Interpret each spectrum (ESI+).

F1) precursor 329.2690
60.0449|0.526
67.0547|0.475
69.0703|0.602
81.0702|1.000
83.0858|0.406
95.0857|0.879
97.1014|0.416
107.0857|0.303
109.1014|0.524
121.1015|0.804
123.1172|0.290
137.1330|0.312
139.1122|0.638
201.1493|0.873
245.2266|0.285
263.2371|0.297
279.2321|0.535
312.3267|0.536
Likely formula C19H36O4 ([M+H]+, ion C19H37O4+).
Assigned peaks: 67.0547 = C5H7+; 69.0703 = C5H9+; 81.0702 = C6H9+; 83.0858 = C6H11+; 95.0857 = C7H11+; 97.1014 = C7H13+; 107.0857 = C8H11+; 109.1014 = C8H13+; 121.1015 = C9H13+; 123.1172 = C9H15+; 137.1330 = C10H17+; 139.1122 = C9H15O+; 201.1493 = C11H21O3+; 245.2266 = C18H29+ (loss of CH8O4); 263.2371 = C18H31O+ (loss of CH6O3); 279.2321 = C18H31O2+ (loss of CH6O2)

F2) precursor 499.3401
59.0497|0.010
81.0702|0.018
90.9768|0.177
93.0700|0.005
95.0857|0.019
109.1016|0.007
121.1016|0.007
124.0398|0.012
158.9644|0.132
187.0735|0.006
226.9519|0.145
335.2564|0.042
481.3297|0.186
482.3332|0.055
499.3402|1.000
Likely formula C29H48O5 ([M+Na]+, ion C29H48NaO5+).

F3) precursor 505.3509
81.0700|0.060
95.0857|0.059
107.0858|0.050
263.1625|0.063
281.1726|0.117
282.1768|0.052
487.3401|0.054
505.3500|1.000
Tentative composition C28H50NaO6+.
Assigned peaks: 81.0700 = C6H9+; 95.0857 = C7H11+; 107.0858 = C8H11+; 263.1625 = C14H24NaO3+; 281.1726 = C14H26NaO4+; 487.3401 = C28H48NaO5+ (loss of H2O); 505.3500 = C28H50NaO6+ precursor

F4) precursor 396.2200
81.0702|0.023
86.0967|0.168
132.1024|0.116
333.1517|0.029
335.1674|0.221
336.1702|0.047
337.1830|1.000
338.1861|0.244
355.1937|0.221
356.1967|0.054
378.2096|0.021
Small ions: 132.1024 C6H14NO2+, 86.0967 C5H12N+. Possible markers: 86.0967 (leucine or isoleucine immonium).

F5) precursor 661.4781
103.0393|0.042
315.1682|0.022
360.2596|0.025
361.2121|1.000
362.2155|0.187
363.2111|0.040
Ranked ion formulas (unconfirmed): C36H66N2NaO7+, score 0.09.

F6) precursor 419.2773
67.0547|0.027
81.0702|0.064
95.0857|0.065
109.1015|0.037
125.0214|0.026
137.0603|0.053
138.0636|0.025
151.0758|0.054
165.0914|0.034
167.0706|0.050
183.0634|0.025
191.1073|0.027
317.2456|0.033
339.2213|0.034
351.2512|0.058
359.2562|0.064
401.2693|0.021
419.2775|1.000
Tentative composition C23H40NaO5+.
Assigned peaks: 67.0547 = C5H7+; 81.0702 = C6H9+; 95.0857 = C7H11+; 109.1015 = C8H13+; 125.0214 = C4H6NaO3+; 137.0603 = C8H9O2+; 151.0758 = C9H11O2+; 165.0914 = C10H13O2+; 167.0706 = C9H11O3+; 183.0634 = C7H12NaO4+; 191.1073 = C12H15O2+; 317.2456 = C19H34NaO2+; 351.2512 = C19H36NaO4+ (loss of C4H4O); 359.2562 = C21H36NaO3+ (loss of C2H4O2); 419.2775 = C23H40NaO5+ precursor

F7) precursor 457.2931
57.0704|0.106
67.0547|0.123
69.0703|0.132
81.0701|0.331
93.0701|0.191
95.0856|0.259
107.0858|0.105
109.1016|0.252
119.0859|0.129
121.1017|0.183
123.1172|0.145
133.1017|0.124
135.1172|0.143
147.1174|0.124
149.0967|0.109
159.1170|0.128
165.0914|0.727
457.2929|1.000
Likely formula C26H42O5 ([M+Na]+, ion C26H42NaO5+).
Assigned peaks: 57.0704 = C4H9+; 67.0547 = C5H7+; 69.0703 = C5H9+; 81.0701 = C6H9+; 93.0701 = C7H9+; 95.0856 = C7H11+; 107.0858 = C8H11+; 109.1016 = C8H13+; 119.0859 = C9H11+; 121.1017 = C9H13+; 123.1172 = C9H15+; 133.1017 = C10H13+; 135.1172 = C10H15+; 147.1174 = C11H15+; 149.0967 = C10H13O+; 159.1170 = C12H15+; 165.0914 = C10H13O2+; 457.2929 = C26H42NaO5+ precursor

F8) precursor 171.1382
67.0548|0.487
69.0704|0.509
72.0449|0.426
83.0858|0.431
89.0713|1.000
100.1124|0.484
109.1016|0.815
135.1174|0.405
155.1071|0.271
Likely formula C10H18O2 ([M+H]+, ion C10H19O2+).
Assigned peaks: 67.0548 = C5H7+; 69.0704 = C5H9+; 83.0858 = C6H11+ (loss of C4H8O2); 109.1016 = C8H13+ (loss of C2H6O2); 135.1174 = C10H15+ (loss of 2 H2O); 155.1071 = C9H15O2+ (loss of CH4)
Structure candidates for C10H18O2 [M+H]+, most likely first: Citronellic acid, CC(C)=CCCC(C)CC(=O)O (0.30); delta-Decalactone, CCCCCC1CCCC(=O)O1 (0.14); 3-butyl-6-methyloxan-2-one, CCCCC1CCC(C)OC1=O (0.08); other (0.48)

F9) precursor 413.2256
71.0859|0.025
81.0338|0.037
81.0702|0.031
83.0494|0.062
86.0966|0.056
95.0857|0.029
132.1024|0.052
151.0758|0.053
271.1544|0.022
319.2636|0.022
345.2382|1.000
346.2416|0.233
Small ions: 151.0758 C9H11O2+, 132.1024 C6H14NO2+, 86.0966 C5H12N+, 83.0494 C5H7O+.

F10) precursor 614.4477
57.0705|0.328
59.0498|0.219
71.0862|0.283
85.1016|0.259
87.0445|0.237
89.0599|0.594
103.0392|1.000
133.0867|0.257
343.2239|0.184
[M+NH4]+ of C30H60O11; probably CCCCCCCCCCCCOCCOCCOCCOCCOCCOCCOCCOCCOCC(=O)O or a near isomer. Likely class: Carboxylic acids and derivatives.
Assigned peaks: 57.0705 = C4H9+; 59.0498 = C3H7O+; 71.0862 = C5H11+; 85.1016 = C6H13+; 87.0445 = C4H7O2+; 89.0599 = C4H9O2+; 103.0392 = C4H7O3+; 133.0867 = C6H13O3+
Structure candidates for C30H60O11 [M+NH4]+, most likely first: CCCCCCCCCCCCOCCOCCOCCOCCOCCOCCOCCOCCOCC(=O)O (0.72); other (0.28)

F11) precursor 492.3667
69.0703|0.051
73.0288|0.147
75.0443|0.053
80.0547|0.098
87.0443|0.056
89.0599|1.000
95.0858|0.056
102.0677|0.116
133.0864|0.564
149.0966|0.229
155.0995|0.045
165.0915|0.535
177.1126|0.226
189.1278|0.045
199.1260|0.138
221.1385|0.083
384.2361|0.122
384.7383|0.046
Small ions: 165.0915 C10H13O2+, 149.0966 C10H13O+, 133.0864 C6H13O3+, 95.0858 C7H11+, 89.0599 C4H9O2+, 87.0443 C4H7O2+, 75.0443 C3H7O2+, 73.0288 C3H5O2+, 69.0703 C5H9+. Possible markers: 133.0864 (polyethylene glycol unit), 89.0599 (polyethylene glycol unit).

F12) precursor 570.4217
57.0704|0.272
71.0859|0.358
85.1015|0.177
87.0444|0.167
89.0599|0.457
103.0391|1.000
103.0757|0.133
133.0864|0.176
Tentatively CCCCCCCCCCCCOCCOCCOCCOCCOCCOCCOCCOCC(=O)O or a related isomer (C28H56O10, [M+NH4]+). Likely class: Carboxylic acids and derivatives.
Assigned peaks: 57.0704 = C4H9+; 71.0859 = C5H11+; 85.1015 = C6H13+; 87.0444 = C4H7O2+; 89.0599 = C4H9O2+; 103.0391 = C4H7O3+; 103.0757 = C5H11O2+; 133.0864 = C6H13O3+
Structure candidates for C28H56O10 [M+NH4]+, most likely first: CCCCCCCCCCCCOCCOCCOCCOCCOCCOCCOCCOCC(=O)O (0.53); other (0.47)

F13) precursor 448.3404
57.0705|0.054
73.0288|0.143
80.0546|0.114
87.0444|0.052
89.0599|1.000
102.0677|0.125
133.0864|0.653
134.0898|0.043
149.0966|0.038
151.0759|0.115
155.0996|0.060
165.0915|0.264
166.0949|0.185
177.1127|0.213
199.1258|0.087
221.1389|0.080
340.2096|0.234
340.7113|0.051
Small ions: 165.0915 C10H13O2+, 151.0759 C9H11O2+, 133.0864 C6H13O3+, 89.0599 C4H9O2+, 87.0444 C4H7O2+, 73.0288 C3H5O2+, 57.0705 C4H9+. Possible markers: 133.0864 (polyethylene glycol unit), 89.0599 (polyethylene glycol unit).

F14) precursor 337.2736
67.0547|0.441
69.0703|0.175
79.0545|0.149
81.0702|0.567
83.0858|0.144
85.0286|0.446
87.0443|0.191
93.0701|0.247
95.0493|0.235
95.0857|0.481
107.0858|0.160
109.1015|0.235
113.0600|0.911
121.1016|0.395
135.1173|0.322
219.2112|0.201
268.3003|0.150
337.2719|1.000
Ranked ion formulas (unconfirmed): C21H37O3+, score 0.50. Under C21H37O3+: main product ions: 219.2112 C16H27+, 135.1173 C10H15+, 121.1016 C9H13+, 113.0600 C6H9O2+, 109.1015 C8H13+, 107.0858 C8H11+, 95.0857 C7H11+, 95.0493 C6H7O+, 93.0701 C7H9+, 87.0443 C4H7O2+, 85.0286 C4H5O2+, 83.0858 C6H11+, 81.0702 C6H9+, 79.0545 C6H7+, 69.0703 C5H9+, 67.0547 C5H7+.

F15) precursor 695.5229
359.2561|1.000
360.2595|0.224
Tentative composition C42H72NaO6+.
Assigned peaks: 359.2561 = C21H36NaO3+

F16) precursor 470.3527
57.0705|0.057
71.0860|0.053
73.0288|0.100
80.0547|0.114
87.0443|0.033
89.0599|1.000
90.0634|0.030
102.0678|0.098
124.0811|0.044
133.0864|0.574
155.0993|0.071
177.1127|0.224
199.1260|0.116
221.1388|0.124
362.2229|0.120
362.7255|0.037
Small ions: 133.0864 C6H13O3+, 89.0599 C4H9O2+, 73.0288 C3H5O2+, 71.0860 C5H11+, 57.0705 C4H9+. Possible markers: 133.0864 (polyethylene glycol unit), 89.0599 (polyethylene glycol unit).

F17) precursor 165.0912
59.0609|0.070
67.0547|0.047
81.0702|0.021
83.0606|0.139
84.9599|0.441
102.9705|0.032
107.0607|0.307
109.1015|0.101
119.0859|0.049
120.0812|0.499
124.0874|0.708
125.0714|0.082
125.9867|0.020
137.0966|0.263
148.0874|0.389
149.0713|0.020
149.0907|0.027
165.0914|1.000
Neutral losses: CO to 137.0966. Small ions: 148.0874 C8H10N3+, 137.0966 C9H13O+, 125.0714 C6H9N2O+, 124.0874 C6H10N3+, 120.0812 C8H10N+, 119.0859 C9H11+, 109.1015 C8H13+, 107.0607 C6H7N2+, 67.0547 C5H7+, 59.0609 C2H7N2+. Possible markers: 120.0812 (phenylalanine immonium).

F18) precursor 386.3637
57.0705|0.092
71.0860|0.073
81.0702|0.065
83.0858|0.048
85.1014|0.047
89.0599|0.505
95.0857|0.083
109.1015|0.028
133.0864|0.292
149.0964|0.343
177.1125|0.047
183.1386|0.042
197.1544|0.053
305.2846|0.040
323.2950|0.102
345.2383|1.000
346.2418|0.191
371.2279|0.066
Tentative composition C23H48NO3+.
Assigned peaks: 57.0705 = C4H9+; 71.0860 = C5H11+; 81.0702 = C6H9+; 83.0858 = C6H11+; 85.1014 = C6H13+; 95.0857 = C7H11+; 149.0964 = C10H13O+; 183.1386 = C11H19O2+; 197.1544 = C12H21O2+; 305.2846 = C21H37O+ (loss of C2H11NO2); 323.2950 = C21H39O2+ (loss of C2H9NO)

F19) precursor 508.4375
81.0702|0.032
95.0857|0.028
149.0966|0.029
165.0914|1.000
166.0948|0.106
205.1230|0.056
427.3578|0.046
Likely formula C31H54O4 ([M+NH4]+, ion C31H58NO4+). Likely class: Prenol lipids.
Assigned peaks: 165.0914 = C10H13O2+; 205.1230 = C13H17O2+; 427.3578 = C29H47O2+ (loss of C2H11NO2)

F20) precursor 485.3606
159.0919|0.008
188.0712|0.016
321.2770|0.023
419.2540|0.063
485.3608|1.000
The ion is C29H50NaO4+. This ion alone may not settle the call.

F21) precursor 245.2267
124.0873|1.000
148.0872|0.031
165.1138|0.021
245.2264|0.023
The ion is C18H29+. This ion alone may not settle the call. Much of the strong signal is not assigned to this ion.

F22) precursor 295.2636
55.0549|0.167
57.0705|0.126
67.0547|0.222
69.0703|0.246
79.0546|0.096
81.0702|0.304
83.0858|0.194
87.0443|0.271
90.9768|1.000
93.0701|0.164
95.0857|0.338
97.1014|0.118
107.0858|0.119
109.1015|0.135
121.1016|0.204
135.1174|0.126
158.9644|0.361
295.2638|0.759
The ion is C19H35O2+. Likely class: Fatty Acyls.
Assigned peaks: 55.0549 = C4H7+; 57.0705 = C4H9+; 67.0547 = C5H7+; 69.0703 = C5H9+; 79.0546 = C6H7+; 81.0702 = C6H9+; 83.0858 = C6H11+; 87.0443 = C4H7O2+; 93.0701 = C7H9+; 95.0857 = C7H11+; 97.1014 = C7H13+; 107.0858 = C8H11+; 109.1015 = C8H13+; 121.1016 = C9H13+; 135.1174 = C10H15+; 295.2638 = C19H35O2+ precursor

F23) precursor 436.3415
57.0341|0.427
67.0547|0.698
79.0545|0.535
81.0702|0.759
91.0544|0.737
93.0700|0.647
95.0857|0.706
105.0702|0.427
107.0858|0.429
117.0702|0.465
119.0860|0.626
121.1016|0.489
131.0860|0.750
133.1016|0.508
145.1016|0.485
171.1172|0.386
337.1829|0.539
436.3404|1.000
Ranked ion formulas (unconfirmed): C26H46NO4+, score 0.44. Small ions: 171.1172 C13H15+, 145.1016 C11H13+, 133.1016 C10H13+, 131.0860 C10H11+, 121.1016 C9H13+, 119.0860 C9H11+, 117.0702 C9H9+, 107.0858 C8H11+, 105.0702 C8H9+, 95.0857 C7H11+, 93.0700 C7H9+, 91.0544 C7H7+, 81.0702 C6H9+, 79.0545 C6H7+, 67.0547 C5H7+, 57.0341 C3H5O+. Possible markers: 91.0544 (benzyl or tropylium).

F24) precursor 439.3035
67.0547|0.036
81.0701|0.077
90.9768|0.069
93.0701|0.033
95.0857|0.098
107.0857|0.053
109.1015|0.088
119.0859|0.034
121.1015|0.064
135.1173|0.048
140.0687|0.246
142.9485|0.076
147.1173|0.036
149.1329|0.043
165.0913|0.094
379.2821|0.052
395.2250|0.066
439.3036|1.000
Neutral losses: C2H4O2 to 379.2821. Small ions: 149.1329 C11H17+, 147.1173 C11H15+, 135.1173 C10H15+, 121.1015 C9H13+, 119.0859 C9H11+, 109.1015 C8H13+, 107.0857 C8H11+, 95.0857 C7H11+, 93.0701 C7H9+, 81.0701 C6H9+, 67.0547 C5H7+.

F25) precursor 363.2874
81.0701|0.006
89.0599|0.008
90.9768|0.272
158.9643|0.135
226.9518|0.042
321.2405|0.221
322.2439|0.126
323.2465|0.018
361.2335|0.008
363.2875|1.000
Likely formula C21H40O3 ([M+Na]+, ion C21H40NaO3+).
